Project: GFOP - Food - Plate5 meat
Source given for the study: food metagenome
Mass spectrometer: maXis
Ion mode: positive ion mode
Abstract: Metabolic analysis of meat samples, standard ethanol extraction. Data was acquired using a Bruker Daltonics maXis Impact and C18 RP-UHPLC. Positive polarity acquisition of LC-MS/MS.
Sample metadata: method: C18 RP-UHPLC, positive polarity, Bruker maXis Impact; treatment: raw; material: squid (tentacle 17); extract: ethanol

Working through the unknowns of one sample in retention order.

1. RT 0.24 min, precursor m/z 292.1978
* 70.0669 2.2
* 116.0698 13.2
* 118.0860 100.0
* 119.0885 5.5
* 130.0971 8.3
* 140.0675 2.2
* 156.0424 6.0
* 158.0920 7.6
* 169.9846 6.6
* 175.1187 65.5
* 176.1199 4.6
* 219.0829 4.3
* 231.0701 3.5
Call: Low-mass fragments fit 158.0920 C6H12N3O2+, 130.0971 C5H12N3O+, 118.0860 C5H12NO2+. Formula candidates: C11H26N5O4+ (63% of fragment height).

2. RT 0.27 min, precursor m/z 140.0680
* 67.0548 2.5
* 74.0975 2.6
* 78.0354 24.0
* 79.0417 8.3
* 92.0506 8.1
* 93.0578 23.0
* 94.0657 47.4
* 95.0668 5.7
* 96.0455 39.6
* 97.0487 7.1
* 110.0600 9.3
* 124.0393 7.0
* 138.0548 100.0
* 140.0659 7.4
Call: Ion formula C5H11NNaO2+; adduct and structure open. Another ion of the same compound would help confirm this. Some main peaks are unassigned, so the spectrum may be mixed.

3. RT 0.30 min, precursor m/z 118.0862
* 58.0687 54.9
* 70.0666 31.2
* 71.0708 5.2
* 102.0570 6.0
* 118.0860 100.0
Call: Ion formula C5H12NO2+; adduct and structure open.

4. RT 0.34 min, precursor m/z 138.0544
* 78.0345 36.5 [C5H4N+ (loss of C2H4O2)]
* 79.0404 7.0
* 82.0413 8.1
* 92.0496 4.4 [C6H6N+ (loss of CH2O2)]
* 93.0578 14.4 [C6H7N+•]
* 94.0413 11.1 [C6H6O+•]
* 94.0656 51.1 [C6H8N+ (loss of CO2)]
* 95.0689 4.3
* 96.0447 42.3 [C5H6NO+ (loss of C2H2O)]
* 110.0348 57.6
* 119.0352 61.3
* 120.0205 5.2
* 120.0371 4.9
* 138.0539 100.0 [precursor]
Call: Ion formula C7H8NO2+; adduct and structure open. (p = 1.00)

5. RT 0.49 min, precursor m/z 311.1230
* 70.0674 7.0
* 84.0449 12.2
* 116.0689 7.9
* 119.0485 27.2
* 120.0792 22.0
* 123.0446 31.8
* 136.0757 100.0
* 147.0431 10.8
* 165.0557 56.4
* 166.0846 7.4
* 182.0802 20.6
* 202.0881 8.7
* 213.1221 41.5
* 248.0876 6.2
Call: Neutral losses: C5H7NO3 to 182.0802. Low-mass fragments fit 136.0757 C8H10NO+, 123.0446 C7H7O2+, 84.0449 C4H6NO+. Often a marker: 136.0757 (tyrosine immonium); isomers are possible.

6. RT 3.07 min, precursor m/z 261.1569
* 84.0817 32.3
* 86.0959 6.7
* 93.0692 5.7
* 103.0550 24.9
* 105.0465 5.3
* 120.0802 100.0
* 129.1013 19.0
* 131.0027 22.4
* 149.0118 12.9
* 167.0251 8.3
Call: Low-mass fragments fit 120.0802 C8H10N+, 93.0692 C7H9+, 86.0959 C5H12N+. Often a marker: 120.0802 (phenylalanine immonium); isomers are possible.

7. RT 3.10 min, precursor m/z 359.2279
* 84.0807 7.2 [C5H10N+]
* 86.0970 61.8 [C5H12N+]
* 87.1002 7.4
* 110.0710 18.5 [C5H8N3+]
* 120.0790 8.6
* 129.1001 7.6
* 132.1022 6.3 [C6H14NO2+]
* 143.1176 100.0 [C7H15N2O+]
* 144.1190 12.6
* 171.1035 6.9
* 189.1227 26.3 [C8H17N2O3+]
* 235.1175 8.9
* 243.1258 7.1
* 345.1681 5.7
Call: Ion formula probably C16H31N4O5+. The call may need more than this one scan. (p = 0.62)

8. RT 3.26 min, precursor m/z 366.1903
* 86.0968 13.1 [C5H12N+]
* 110.0716 24.9
* 119.0500 13.6 [C8H7O+]
* 123.0444 11.9 [C7H7O2+]
* 129.1038 8.9
* 136.0749 61.0 [C8H10NO+]
* 137.0783 9.4
* 165.0543 29.6 [C9H9O3+]
* 166.0608 20.1
* 181.1092 28.1 [C10H15NO2+•]
* 182.0822 18.0 [C9H12NO3+]
* 192.0763 38.8
* 209.1029 100.0 [C8H17O6+]
* 308.1726 30.5
Call: Ion C19H28NO6+, likely [M+H]+ of C19H27NO6; structure open. Likely class: Carboxylic acids and derivatives. (p = 0.76).
Structure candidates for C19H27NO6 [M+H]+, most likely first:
O=C(O)CCCCCCCCC(=O)NC(Cc1ccc(O)cc1)C(=O)O (in silico), p=20%
other, p=80%

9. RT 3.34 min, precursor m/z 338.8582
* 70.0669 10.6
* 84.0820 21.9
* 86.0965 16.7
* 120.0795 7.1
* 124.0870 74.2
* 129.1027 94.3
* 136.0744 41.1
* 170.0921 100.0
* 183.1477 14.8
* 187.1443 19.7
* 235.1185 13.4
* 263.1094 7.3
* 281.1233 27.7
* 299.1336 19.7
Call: Low-mass fragments fit 129.1027 C6H13N2O+, 124.0870 C6H10N3+, 86.0965 C5H12N+. Often a marker: 86.0965 (leucine or isoleucine immonium); isomers are possible.

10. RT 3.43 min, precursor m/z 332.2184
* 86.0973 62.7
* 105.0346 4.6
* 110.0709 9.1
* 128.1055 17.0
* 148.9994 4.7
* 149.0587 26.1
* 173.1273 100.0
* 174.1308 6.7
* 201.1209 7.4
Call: Ion formula probably C15H30N3O5+. The call may need more than this one scan.

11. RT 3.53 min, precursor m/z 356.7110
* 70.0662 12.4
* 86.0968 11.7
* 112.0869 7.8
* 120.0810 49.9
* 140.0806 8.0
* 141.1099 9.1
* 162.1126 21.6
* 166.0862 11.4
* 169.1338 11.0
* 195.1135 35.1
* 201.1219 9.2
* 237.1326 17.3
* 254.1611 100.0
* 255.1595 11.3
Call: Low-mass fragments fit 120.0810 C8H10N+, 112.0869 C5H10N3+, 86.0968 C5H12N+. Often a marker: 120.0810 (phenylalanine immonium); isomers are possible.

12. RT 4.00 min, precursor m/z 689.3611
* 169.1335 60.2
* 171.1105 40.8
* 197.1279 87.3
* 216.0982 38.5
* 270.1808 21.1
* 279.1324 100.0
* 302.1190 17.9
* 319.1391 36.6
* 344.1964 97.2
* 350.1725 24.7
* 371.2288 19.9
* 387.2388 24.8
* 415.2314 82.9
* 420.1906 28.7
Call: Low-mass fragments fit 169.1335 C9H17N2O+.

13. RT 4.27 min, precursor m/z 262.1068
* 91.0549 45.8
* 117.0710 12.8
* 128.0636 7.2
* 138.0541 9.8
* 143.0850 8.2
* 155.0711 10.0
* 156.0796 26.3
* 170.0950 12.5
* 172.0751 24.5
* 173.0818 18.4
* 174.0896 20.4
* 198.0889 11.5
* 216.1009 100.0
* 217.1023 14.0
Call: Neutral losses: CH2O2 to 216.1009. Formula candidates: C14H16NO4+ (44% of fragment height). The first would be C14H15NO4 as [M+H]+. Under C14H16NO4+: fragment formulas: 216.1009 C13H14NO2+, 173.0818 C8H13O4+, 172.0751 C11H10NO+, 155.0711 C8H11O3+, 143.0850 C11H11+, 138.0541 C7H8NO2+, 91.0549 C7H7+.

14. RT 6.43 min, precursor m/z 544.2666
* 88.0404 9.0
* 98.9843 20.0 [H4O4P+]
* 117.0717 8.5
* 131.0852 14.9 [C10H11+]
* 133.1018 10.4 [C10H13+]
* 145.1006 10.3 [C11H13+]
* 173.0211 27.3 [C3H10O6P+]
* 184.0720 100.0
* 201.1638 11.3 [C15H21+]
* 267.2129 8.4
* 285.2209 8.4 [C20H29O+]
* 359.2581 62.1 [C23H35O3+]
* 360.2587 18.9
* 372.2545 13.2 [C23H34NO3+]
Call: Ion formula C26H43NO9P+; adduct and structure open. (p = 0.99)

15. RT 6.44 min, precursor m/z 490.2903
* 86.0963 5.0 [C5H12N+]
* 104.1072 24.2 [C5H14NO+]
* 146.9816 15.5 [C2H5NaO4P+]
* 184.0693 3.8
* 285.2413 28.9 [C17H33O3+]
* 286.2462 5.2
* 431.2161 100.0 [C19H37NaO7P+ (loss of C3H9N)]
* 432.2220 32.8
* 433.2252 5.2
* 490.2890 12.1 [precursor]
Call: Tentatively the lipid LPC 14:0 (C22H46NO7P, [M+Na]+). (p = 0.69)

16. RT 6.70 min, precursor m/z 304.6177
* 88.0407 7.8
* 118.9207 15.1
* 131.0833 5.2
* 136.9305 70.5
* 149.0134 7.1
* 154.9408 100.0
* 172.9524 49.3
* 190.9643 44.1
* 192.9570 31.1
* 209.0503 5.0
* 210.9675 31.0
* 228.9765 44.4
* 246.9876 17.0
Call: Reads as inorganic or metal-containing ion. (p = 0.80)

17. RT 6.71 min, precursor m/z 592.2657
* 195.0008 13.7
* 207.9975 18.6 [C3H8NNaO6P+]
* 367.1929 20.6
* 385.2759 29.7
* 386.2810 7.8
* 425.2643 11.0 [C25H38NaO4+]
* 487.2244 24.2
* 503.1864 73.9
* 504.1928 21.3
* 505.2323 100.0 [C25H39NaO7P+ (loss of C3H5NO2)]
* 506.2357 35.2
* 521.1978 39.9
* 522.2043 9.6
* 592.2656 35.9 [precursor]
Call: Tentatively the lipid LPS 22:6 (C28H44NO9P, [M+Na]+). (p = 0.69)

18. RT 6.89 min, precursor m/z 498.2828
* 86.0966 2.8
* 88.0400 2.7
* 98.9846 2.6
* 125.0008 3.4
* 155.0093 7.5
* 173.0207 5.0 [C3H10O6P+]
* 184.0731 100.0 [C5H15NO4P+]
* 185.0773 5.0
* 239.2387 2.4
* 313.2733 51.8 [C19H37O3+]
* 314.2760 10.8
* 326.2693 6.4 [C19H36NO3+]
* 393.2402 2.1
* 496.3371 2.0
Call: Tentatively the lipid LPS 16:0 (C22H44NO9P, [M+H]+). (p = 0.55)

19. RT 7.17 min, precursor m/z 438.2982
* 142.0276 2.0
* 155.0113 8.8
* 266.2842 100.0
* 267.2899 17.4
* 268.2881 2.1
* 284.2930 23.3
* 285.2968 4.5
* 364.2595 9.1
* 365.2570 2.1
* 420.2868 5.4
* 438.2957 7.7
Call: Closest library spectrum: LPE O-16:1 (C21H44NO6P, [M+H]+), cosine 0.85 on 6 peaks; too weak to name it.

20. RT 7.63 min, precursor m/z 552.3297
* 88.0410 5.1
* 98.9840 5.4 [H4O4P+]
* 106.0507 2.9
* 155.0105 11.4 [C3H8O5P+]
* 173.0212 8.9 [C3H10O6P+]
* 184.0747 3.0
* 275.2715 2.7
* 293.2859 6.9
* 367.3213 100.0 [C23H43O3+]
* 368.3233 23.6
* 369.3271 4.3
* 380.3167 12.3 [C23H42NO3+]
* 381.3195 3.1
* 447.2871 3.1
Call: Tentatively the lipid LPS 20:1 (C26H50NO9P, [M+H]+). (p = 0.56)

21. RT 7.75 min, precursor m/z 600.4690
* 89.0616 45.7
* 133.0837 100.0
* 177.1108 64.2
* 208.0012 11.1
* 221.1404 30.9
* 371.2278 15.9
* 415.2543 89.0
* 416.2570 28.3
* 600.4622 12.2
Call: Ion formula C30H66NO10+; adduct and structure open. This scan alone may not settle the call.

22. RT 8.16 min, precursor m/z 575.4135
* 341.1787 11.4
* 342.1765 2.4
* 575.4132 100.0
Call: Ion formula C29H60NaO9+; adduct and structure open. Another ion of the same compound would help confirm this.

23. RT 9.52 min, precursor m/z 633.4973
* 135.1167 3.5
* 236.2372 80.9 [C16H30N+]
* 237.2392 14.0
* 256.2639 3.1
* 280.2626 20.9 [C18H34NO+]
* 281.2642 3.7
* 474.4677 85.9 [C32H60NO+]
* 475.4716 30.0
* 476.4756 5.1
* 492.4777 100.0 [C32H62NO2+]
* 493.4804 40.6
* 494.4852 5.1
* 572.4391 5.4
* 615.4899 3.8
Call: Likely the lipid PE-Cer 32:1;O2 (C34H69N2O6P, [M+H]+). (p = 0.74)

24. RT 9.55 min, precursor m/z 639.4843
* 109.1019 5.8 [C8H13+]
* 123.1170 6.9 [C9H15+]
* 148.0130 34.9 [C2H8NNaO3P+]
* 260.2363 20.8 [C18H30N+]
* 334.3113 18.9 [C22H40NO+]
* 498.4673 61.2
* 499.4692 14.8
* 514.4595 27.2 [C32H61NNaO2+]
* 515.4661 8.8
* 516.4784 100.0
* 517.4820 24.7
* 532.4682 37.9
* 533.4764 12.9
* 639.4832 32.4 [precursor]
Call: Ion C34H69N2NaO5P+, likely [M+Na]+ of C34H69N2O5P; structure open. Another ion of the same compound would help confirm this. (p = 0.86)

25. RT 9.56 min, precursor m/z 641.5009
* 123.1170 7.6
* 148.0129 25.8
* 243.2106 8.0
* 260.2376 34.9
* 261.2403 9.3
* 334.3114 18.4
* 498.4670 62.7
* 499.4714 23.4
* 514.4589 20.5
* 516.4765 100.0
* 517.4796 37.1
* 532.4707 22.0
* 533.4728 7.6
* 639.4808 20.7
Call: Low-mass fragments fit 123.1170 C9H15+.

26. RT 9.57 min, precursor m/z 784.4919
* 184.0730 100.0 [C5H15NO4P+]
* 185.0760 3.7
* 359.2574 5.6 [C23H35O3+]
* 643.4733 15.6 [C43H63O4+]
* 644.4752 7.6
Call: Ion formula probably C45H71NO8P+. (p = 0.85)

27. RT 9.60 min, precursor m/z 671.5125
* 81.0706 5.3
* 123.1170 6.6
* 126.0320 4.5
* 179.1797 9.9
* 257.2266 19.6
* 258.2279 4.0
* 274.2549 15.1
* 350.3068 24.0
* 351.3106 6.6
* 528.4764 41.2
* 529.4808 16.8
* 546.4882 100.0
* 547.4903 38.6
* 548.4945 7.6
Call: Low-mass fragments fit 123.1170 C9H15+, 81.0706 C6H9+.

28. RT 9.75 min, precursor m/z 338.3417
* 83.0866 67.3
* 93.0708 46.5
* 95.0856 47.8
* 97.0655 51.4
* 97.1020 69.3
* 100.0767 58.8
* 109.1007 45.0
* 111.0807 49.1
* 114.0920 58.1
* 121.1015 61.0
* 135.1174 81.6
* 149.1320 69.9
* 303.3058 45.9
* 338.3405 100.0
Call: Neutral losses: H2O + NH3 to 303.3058. Low-mass fragments fit 135.1174 C10H15+, 121.1015 C9H13+, 114.0920 C6H12NO+, 111.0807 C7H11O+, 109.1007 C8H13+, 97.0655 C6H9O+, 95.0856 C7H11+.

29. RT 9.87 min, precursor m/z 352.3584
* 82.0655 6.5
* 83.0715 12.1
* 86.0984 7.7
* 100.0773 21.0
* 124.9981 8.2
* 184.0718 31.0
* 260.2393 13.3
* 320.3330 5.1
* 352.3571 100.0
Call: Neutral losses: CH4O to 320.3330. Low-mass fragments fit 82.0655 C5H8N+.
